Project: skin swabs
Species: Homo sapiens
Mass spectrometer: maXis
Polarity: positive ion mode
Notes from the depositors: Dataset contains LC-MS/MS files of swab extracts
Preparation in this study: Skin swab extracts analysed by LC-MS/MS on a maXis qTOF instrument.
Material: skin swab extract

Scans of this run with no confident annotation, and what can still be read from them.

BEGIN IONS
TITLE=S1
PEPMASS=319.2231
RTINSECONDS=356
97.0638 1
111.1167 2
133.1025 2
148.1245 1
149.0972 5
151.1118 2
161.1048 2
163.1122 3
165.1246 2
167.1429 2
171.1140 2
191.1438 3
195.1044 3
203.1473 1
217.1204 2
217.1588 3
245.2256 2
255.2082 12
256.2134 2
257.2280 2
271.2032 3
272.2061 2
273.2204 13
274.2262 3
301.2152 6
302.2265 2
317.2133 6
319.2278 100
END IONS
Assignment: Tentative composition C20H31O3+.
Chance of each structure for C20H30O3 [M+H]+: Isosteviol, CC12CCC3C(CCC4C(C)(C(=O)O)CCCC34C)(CC1=O)C2: 0.10 | something else: 0.90
Assigned peaks: 97.0638: C6H9O+ | 111.1167: C8H15+ | 133.1025: C10H13+ | 149.0972: C10H13O+ | 151.1118: C10H15O+ | 163.1122: C11H15O+ | 167.1429: C11H19O+ | 191.1438: C13H19O+ | 217.1204: C14H17O2+ | 217.1588: C15H21O+ | 245.2256: C18H29+ loss of C2H2O3 | 255.2082: C19H27+ loss of CH2O2 + H2O | 257.2280: C19H29+ loss of CH2O3 | 271.2032: C19H27O+ loss of CH4O2 | 273.2204: C19H29O+ loss of CH2O2 | 301.2152: C20H29O2+ loss of H2O | 319.2278: C20H31O3+ (precursor)

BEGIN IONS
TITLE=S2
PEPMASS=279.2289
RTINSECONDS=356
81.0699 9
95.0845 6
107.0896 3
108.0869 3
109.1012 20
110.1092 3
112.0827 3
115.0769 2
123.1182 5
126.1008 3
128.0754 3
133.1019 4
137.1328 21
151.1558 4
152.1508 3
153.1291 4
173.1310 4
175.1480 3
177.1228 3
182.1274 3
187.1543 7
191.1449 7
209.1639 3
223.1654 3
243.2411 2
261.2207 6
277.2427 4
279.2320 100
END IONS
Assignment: Tentative composition C18H31O2+.
Assigned peaks: 81.0699: C6H9+ | 95.0845: C7H11+ | 109.1012: C8H13+ | 115.0769: C6H11O2+ | 123.1182: C9H15+ | 133.1019: C10H13+ | 137.1328: C10H17+ | 153.1291: C10H17O+ | 175.1480: C13H19+ | 191.1449: C13H19O+ loss of C5H12O | 261.2207: C18H29O+ loss of H2O | 279.2320: C18H31O2+ (precursor)

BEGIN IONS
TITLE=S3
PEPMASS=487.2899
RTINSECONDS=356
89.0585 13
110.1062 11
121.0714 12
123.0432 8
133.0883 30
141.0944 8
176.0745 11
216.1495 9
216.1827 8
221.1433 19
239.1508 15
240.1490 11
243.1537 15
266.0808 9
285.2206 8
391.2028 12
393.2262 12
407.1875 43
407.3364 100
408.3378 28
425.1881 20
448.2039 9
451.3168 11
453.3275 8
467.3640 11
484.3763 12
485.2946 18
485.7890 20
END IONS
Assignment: The ion is C22H47O9S+. A better scan would help confirm this. Much of the strong signal is not assigned to this ion.

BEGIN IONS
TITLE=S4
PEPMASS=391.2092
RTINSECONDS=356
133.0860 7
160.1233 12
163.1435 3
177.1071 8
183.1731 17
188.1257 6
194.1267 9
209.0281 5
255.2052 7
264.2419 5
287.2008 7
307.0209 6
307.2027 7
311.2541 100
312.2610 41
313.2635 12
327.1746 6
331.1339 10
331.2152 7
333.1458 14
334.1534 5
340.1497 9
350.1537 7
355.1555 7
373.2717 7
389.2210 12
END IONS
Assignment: Tentative composition C17H36NaO6S+. A better scan would help confirm this.
Chance of each structure for C17H36O6S [M+Na]+: 2-(2-tridecoxyethoxy)ethyl hydrogen sulfate, CCCCCCCCCCCCCOCCOCCOS(=O)(=O)O: 0.26 | something else: 0.74
Assigned peaks: 133.0860: C6H13O3+ | 183.1731: C12H23O+ | 311.2541: C17H36NaO3+ loss of SO3

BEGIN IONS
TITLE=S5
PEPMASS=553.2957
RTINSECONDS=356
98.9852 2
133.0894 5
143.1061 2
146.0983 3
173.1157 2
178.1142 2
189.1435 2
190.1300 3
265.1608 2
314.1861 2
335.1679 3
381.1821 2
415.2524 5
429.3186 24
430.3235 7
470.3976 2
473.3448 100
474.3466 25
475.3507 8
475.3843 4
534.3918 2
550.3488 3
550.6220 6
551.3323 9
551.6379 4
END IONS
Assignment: [M+Na]+ of C24H50O10S; a weak lead is CCCCCCCCCCCCOCCOCCOCCOCCOCCOCCOS(=O)(=O)O or something close to it. A better scan would help confirm this.
Chance of each structure for C24H50O10S [M+Na]+: CCCCCCCCCCCCOCCOCCOCCOCCOCCOCCOS(=O)(=O)O: 0.54 | something else: 0.46
Assigned peaks: 429.3186: C22H46NaO6+ | 473.3448: C24H50NaO7+ loss of SO3

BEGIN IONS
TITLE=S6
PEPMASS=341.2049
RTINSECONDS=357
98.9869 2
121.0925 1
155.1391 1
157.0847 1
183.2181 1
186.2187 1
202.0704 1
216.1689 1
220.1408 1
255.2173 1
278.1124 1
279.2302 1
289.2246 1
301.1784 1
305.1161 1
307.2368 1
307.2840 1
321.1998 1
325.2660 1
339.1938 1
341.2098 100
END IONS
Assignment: Tentative composition C20H30NaO3+. A better scan would help confirm this.

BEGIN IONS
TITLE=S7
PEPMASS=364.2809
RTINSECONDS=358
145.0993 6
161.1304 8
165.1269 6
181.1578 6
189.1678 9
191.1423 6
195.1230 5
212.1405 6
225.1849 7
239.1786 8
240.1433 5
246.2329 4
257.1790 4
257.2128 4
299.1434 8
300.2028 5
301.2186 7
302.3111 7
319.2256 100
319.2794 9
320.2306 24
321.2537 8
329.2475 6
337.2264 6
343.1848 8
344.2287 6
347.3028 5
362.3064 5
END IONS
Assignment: Losses from the precursor: C2H7N to 319.2256. Formula candidates: C22H38NO3+, score 0.10. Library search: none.

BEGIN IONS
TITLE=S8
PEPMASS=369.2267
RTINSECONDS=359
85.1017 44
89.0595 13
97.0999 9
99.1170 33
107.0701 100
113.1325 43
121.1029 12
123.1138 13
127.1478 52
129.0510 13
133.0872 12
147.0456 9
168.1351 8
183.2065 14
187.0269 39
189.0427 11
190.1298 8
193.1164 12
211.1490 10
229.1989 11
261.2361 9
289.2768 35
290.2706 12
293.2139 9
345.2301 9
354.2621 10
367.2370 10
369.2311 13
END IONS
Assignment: C17H37O6S+; most likely C17H36O6S as [M+H]+. No structure assigned. A better scan would help confirm this.
Chance of each structure for C17H36O6S [M+H]+: 2-(2-tridecoxyethoxy)ethyl hydrogen sulfate, CCCCCCCCCCCCCOCCOCCOS(=O)(=O)O: 0.19 | 2-(2-tridecan-2-yloxyethoxy)ethyl hydrogen sulfate, CCCCCCCCCCCC(C)OCCOCCOS(=O)(=O)O: 0.05 | something else: 0.76
Assigned peaks: 85.1017: C6H13+ | 89.0595: C4H9O2+ | 97.0999: C7H13+ | 99.1170: C7H15+ | 107.0701: C4H11O3+ | 113.1325: C8H17+ | 121.1029: C9H13+ | 127.1478: C9H19+ | 133.0872: C6H13O3+ | 187.0269: C4H11O6S+ | 229.1989: C14H29S+ | 293.2139: C15H33O3S+ loss of C2H4O3 | 369.2311: C17H37O6S+ (precursor)
